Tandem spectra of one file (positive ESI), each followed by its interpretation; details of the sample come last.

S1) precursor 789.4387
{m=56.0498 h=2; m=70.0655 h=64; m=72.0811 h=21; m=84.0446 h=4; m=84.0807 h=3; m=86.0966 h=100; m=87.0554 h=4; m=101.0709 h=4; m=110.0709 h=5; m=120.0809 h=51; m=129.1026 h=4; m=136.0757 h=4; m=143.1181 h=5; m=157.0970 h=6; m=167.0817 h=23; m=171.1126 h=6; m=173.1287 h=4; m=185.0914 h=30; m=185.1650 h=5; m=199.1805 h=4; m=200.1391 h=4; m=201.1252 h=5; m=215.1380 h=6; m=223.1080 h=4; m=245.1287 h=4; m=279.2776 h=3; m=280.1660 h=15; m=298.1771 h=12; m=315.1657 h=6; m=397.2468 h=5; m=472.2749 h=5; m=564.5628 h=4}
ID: Small ions: 167.0817 C8H11N2O2+, 120.0809 C8H10N+, 86.0966 C5H12N+, 72.0811 C4H10N+, 70.0655 C4H8N+. Commonly read as 120.0809 (phenylalanine immonium), 86.0966 (leucine or isoleucine immonium), 70.0655 (proline immonium), though other structures fit. Elutes at 3.4 min.

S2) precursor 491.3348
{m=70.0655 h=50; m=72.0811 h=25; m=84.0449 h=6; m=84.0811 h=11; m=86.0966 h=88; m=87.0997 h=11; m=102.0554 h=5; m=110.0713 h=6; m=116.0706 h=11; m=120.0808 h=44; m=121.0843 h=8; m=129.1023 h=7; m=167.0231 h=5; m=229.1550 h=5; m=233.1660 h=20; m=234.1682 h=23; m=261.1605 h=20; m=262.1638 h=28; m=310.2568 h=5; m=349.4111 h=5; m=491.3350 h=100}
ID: Small ions: 129.1023 C6H13N2O+, 120.0808 C8H10N+, 116.0706 C5H10NO2+, 110.0713 C5H8N3+, 102.0554 C4H8NO2+, 86.0966 C5H12N+, 84.0811 C5H10N+, 84.0449 C4H6NO+, 72.0811 C4H10N+, 70.0655 C4H8N+. Commonly read as 120.0808 (phenylalanine immonium), 86.0966 (leucine or isoleucine immonium), 70.0655 (proline immonium), though other structures fit. Elutes at 3.4 min.

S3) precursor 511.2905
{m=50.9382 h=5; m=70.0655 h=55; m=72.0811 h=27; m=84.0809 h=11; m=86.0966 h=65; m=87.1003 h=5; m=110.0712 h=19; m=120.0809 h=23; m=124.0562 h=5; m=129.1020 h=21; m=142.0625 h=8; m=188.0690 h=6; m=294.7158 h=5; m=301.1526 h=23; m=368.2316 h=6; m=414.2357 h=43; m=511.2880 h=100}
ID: Tentative composition C26H40N4NaO5+. Estimated probability 0.54. Elutes at 3.4 min.
Assigned peaks: 70.0655: C4H8N+; 72.0811: C4H10N+; 84.0809: C5H10N+; 86.0966: C5H12N+; 110.0712: C5H8N3+; 120.0809: C8H10N+; 129.1020: C6H13N2O+; 142.0625: C8H9NNa+; 188.0690: C9H11NNaO2+; 301.1526: C15H22N2NaO3+; 368.2316: C20H31N3NaO2+; 414.2357: C21H33N3NaO4+; 511.2880: C26H40N4NaO5+ precursor

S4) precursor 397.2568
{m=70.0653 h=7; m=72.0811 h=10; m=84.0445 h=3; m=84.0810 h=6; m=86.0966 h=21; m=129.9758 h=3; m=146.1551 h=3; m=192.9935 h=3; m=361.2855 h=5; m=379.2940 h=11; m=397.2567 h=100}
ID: Small ions: 86.0966 C5H12N+, 84.0810 C5H10N+, 84.0445 C4H6NO+, 72.0811 C4H10N+, 70.0653 C4H8N+. Commonly read as 86.0966 (leucine or isoleucine immonium), 84.0810 (lysine or pipecolate immonium), 70.0653 (proline immonium), though other structures fit. Elutes at 3.5 min.

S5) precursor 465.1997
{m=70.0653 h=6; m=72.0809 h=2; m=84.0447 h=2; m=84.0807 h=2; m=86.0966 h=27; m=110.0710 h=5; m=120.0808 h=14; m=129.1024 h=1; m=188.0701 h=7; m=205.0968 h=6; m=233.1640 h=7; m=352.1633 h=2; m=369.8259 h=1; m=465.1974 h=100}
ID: Likely formula C24H30N2O6 ([M+Na]+, ion C24H30N2NaO6+). Likely class: Cinnamic acids and derivatives. This ion alone may not settle the call. Estimated probability 0.86. Elutes at 3.5 min.
Assigned peaks: 70.0653: C4H8N+; 72.0809: C4H10N+; 84.0447: C4H6NO+; 84.0807: C5H10N+; 86.0966: C5H12N+; 120.0808: C8H10N+; 129.1024: C6H13N2O+; 188.0701: C11H10NO2+; 205.0968: C11H13N2O2+; 233.1640: C14H21N2O+; 465.1974: C24H30N2NaO6+ precursor

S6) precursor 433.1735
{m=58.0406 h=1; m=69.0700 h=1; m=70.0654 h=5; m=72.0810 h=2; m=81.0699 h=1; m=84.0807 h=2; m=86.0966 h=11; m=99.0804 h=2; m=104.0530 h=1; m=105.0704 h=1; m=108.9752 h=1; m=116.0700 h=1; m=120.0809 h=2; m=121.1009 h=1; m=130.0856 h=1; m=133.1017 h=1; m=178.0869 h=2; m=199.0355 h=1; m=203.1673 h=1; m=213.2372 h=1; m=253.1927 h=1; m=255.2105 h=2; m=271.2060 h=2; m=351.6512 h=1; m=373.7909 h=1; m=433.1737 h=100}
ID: Tentative composition C23H26N2NaO5+. A better scan would help confirm this. Estimated probability 0.70. Elutes at 3.5 min.
Assigned peaks: 69.0700: C5H9+; 70.0654: C4H8N+; 72.0810: C4H10N+; 81.0699: C6H9+; 84.0807: C5H10N+; 86.0966: C5H12N+; 99.0804: C6H11O+; 105.0704: C8H9+; 116.0700: C5H10NO2+; 120.0809: C8H10N+; 121.1009: C9H13+; 130.0856: C6H12NO2+; 133.1017: C10H13+; 178.0869: C10H12NO2+; 199.0355: C7H7N2O5+; 203.1673: C14H21N+•; 433.1737: C23H26N2NaO5+ precursor

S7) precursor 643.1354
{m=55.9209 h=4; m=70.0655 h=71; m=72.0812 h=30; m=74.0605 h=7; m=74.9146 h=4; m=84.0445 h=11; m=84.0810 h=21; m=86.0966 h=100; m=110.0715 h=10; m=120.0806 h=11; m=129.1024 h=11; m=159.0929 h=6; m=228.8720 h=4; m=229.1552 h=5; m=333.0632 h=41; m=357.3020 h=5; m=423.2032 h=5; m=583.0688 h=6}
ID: [2M+Na]+ of C12H14N4O4S, probably Sulfadimethoxine, COc1cc(NS(=O)(=O)c2ccc(N)cc2)nc(OC)n1. Likely class: Benzene and substituted derivatives. This ion alone may not settle the call. Estimated probability 0.74. Elutes at 3.5 min.
Assigned peaks: 70.0655: C4H8N+; 72.0812: C4H10N+; 74.0605: C3H8NO+; 84.0445: C4H6NO+; 84.0810: C5H10N+; 86.0966: C5H12N+; 110.0715: C5H8N3+; 120.0806: C8H10N+; 129.1024: C6H13N2O+; 229.1552: C11H21N2O3+; 583.0688: C22H20N6NaO8S2+

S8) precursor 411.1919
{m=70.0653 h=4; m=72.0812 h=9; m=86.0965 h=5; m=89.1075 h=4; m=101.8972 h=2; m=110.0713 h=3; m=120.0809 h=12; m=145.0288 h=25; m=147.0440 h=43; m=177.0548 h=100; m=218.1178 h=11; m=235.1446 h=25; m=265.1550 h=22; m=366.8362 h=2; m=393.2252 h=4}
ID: [M+H]+ of C23H26N2O5, probably COc1cc(C=CC(=O)NCCCCNC(=O)C=Cc2ccc(O)cc2)ccc1O. Likely class: Cinnamic acids and derivatives. Estimated probability 0.71. Elutes at 3.5 min.
Structure candidates for C23H26N2O5 [M+H]+, most likely first: COc1cc(C=CC(=O)NCCCCNC(=O)C=Cc2ccc(O)cc2)ccc1O (71%); Coumaroyl feruloylputrescine, COc1cc(C=CC(=O)N(CCCCN)C(=O)C=Cc2ccc(O)cc2)ccc1O (4%); not listed (25%)
Assigned peaks: 70.0653: C4H8N+; 72.0812: C4H10N+; 86.0965: C5H12N+; 120.0809: C8H10N+; 145.0288: C9H5O2+; 147.0440: C9H7O2+ coumaroyl acylium; 177.0548: C10H9O3+ feruloyl acylium; 218.1178: C13H16NO2+; 235.1446: C13H19N2O2+; 265.1550: C14H21N2O3+

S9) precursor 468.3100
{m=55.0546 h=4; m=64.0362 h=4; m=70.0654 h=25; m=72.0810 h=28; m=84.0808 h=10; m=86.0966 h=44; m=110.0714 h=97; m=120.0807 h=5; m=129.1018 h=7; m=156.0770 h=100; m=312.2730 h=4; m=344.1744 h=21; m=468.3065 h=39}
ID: Small ions: 156.0770 C6H10N3O2+, 110.0714 C5H8N3+, 86.0966 C5H12N+, 84.0808 C5H10N+, 72.0810 C4H10N+, 70.0654 C4H8N+. Commonly read as 110.0714 (histidine immonium), 86.0966 (leucine or isoleucine immonium), 70.0654 (proline immonium), though other structures fit. Elutes at 3.5 min.

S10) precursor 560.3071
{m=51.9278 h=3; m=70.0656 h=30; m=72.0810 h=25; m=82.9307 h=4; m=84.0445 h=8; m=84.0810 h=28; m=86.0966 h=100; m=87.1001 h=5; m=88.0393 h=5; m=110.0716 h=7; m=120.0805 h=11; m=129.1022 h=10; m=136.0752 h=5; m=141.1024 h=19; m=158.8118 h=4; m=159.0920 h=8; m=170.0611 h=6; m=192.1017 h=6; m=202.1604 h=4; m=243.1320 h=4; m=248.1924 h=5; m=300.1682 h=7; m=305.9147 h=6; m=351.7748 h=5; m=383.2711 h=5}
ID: Likely formula C28H41N5O7 ([M+H]+, ion C28H42N5O7+). Likely class: Polypeptides. A better scan would help confirm this. Estimated probability 0.89. Elutes at 3.6 min.
Assigned peaks: 70.0656: C4H8N+; 72.0810: C4H10N+; 84.0445: C4H6NO+; 84.0810: C5H10N+; 86.0966: C5H12N+; 88.0393: C3H6NO2+; 110.0716: C5H8N3+; 120.0805: C8H10N+; 129.1022: C6H13N2O+; 136.0752: C8H10NO+; 141.1024: C7H13N2O+; 159.0920: C10H11N2+; 170.0611: C11H8NO+; 192.1017: C11H14NO2+; 383.2711: C24H35N2O2+

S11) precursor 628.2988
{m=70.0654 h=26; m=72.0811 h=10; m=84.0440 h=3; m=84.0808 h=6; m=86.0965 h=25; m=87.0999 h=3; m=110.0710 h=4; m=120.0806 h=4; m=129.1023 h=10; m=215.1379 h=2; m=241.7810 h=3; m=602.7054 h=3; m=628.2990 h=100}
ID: Small ions: 129.1023 C6H13N2O+, 120.0806 C8H10N+, 110.0710 C5H8N3+, 86.0965 C5H12N+, 84.0808 C5H10N+, 84.0440 C4H6NO+, 72.0811 C4H10N+, 70.0654 C4H8N+. Commonly read as 110.0710 (histidine immonium), 86.0965 (leucine or isoleucine immonium), 84.0808 (lysine or pipecolate immonium), though other structures fit. Elutes at 3.6 min.

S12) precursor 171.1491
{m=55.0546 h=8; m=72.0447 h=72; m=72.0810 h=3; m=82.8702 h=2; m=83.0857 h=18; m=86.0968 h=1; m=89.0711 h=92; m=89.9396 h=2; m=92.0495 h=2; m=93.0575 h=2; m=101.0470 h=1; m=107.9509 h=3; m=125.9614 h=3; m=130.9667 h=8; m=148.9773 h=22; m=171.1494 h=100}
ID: Likely formula C9H18N2O ([M+H]+, ion C9H19N2O+). Estimated probability 0.89. Elutes at 3.6 min.
Structure candidates for C9H18N2O [M+H]+, most likely first: 3-Cyclohexyl-1,1-dimethylurea, CN(C)C(=O)NC1CCCCC1 (28%); not listed (72%)
Assigned peaks: 55.0546: C4H7+; 72.0447: C3H6NO+; 83.0857: C6H11+; 89.0711: C3H9N2O+; 171.1494: C9H19N2O+ precursor

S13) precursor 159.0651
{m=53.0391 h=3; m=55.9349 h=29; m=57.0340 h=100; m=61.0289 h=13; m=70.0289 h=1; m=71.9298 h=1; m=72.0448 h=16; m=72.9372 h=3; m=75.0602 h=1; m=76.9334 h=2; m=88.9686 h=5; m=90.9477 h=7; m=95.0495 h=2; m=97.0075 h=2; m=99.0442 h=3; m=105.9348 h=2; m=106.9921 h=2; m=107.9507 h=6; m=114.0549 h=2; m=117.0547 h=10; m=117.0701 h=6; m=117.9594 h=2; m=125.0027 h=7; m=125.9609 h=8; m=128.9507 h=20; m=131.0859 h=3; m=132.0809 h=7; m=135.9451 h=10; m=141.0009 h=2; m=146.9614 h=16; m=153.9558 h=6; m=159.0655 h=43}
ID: Tentative composition C7H11O4+. May be an in-source fragment. Estimated probability 0.74. Elutes at 3.6 min.
Assigned peaks: 57.0340: C3H5O+; 61.0289: C2H5O2+; 117.0547: C5H9O3+; 159.0655: C7H11O4+ precursor

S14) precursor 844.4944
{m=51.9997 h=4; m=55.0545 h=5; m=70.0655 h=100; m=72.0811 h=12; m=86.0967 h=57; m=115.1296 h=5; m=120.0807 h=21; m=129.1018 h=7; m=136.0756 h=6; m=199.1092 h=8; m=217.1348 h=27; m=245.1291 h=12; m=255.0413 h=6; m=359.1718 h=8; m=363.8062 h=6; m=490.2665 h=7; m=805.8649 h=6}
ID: Likely formula C41H65N9O10 ([M+H]+, ion C41H66N9O10+). Estimated probability 0.87. Elutes at 3.7 min.
Assigned peaks: 55.0545: C4H7+; 70.0655: C4H8N+; 72.0811: C4H10N+; 86.0967: C5H12N+; 120.0807: C8H10N+; 129.1018: C6H13N2O+; 136.0756: C8H10NO+; 217.1348: C13H17N2O+; 245.1291: C14H17N2O2+

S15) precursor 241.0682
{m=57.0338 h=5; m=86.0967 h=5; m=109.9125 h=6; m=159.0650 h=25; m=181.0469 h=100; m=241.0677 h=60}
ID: [M+Na]+ of C9H14O6, probably triacetin, CC(=O)OCC(COC(C)=O)OC(C)=O. Likely class: Glycerolipids. Estimated probability 0.78. Elutes at 3.7 min.
Structure candidates for C9H14O6 [M+Na]+, most likely first: triacetin, CC(=O)OCC(COC(C)=O)OC(C)=O (78%); not listed (22%)
Assigned peaks: 57.0338: C3H5O+; 159.0650: C7H11O4+; 181.0469: C7H10NaO4+; 241.0677: C9H14NaO6+ precursor

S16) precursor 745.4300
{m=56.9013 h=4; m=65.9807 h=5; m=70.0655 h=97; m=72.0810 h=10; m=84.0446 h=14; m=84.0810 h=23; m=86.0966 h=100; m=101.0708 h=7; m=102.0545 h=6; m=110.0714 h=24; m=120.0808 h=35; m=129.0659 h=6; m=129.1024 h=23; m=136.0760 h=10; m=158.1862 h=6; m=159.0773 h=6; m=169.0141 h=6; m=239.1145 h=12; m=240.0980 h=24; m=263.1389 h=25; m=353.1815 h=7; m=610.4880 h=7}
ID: Small ions: 136.0760 C8H10NO+, 129.1024 C6H13N2O+, 129.0659 C5H9N2O2+, 120.0808 C8H10N+, 110.0714 C5H8N3+, 102.0545 C4H8NO2+, 101.0708 C4H9N2O+, 86.0966 C5H12N+, 84.0810 C5H10N+, 84.0446 C4H6NO+, 72.0810 C4H10N+, 70.0655 C4H8N+. Commonly read as 120.0808 (phenylalanine immonium), 110.0714 (histidine immonium), 86.0966 (leucine or isoleucine immonium), though other structures fit. Elutes at 3.7 min.

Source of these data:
Sample origin: Mus musculus
Acquired on: Q Exactive
Run details: extract: methanol-water (1:1); method: reverse phase C18, positive ESI, Q Exactive; material: stomach
Dataset: ABX 3D Mouse Plates 1-16
Keywords: 3DMouse
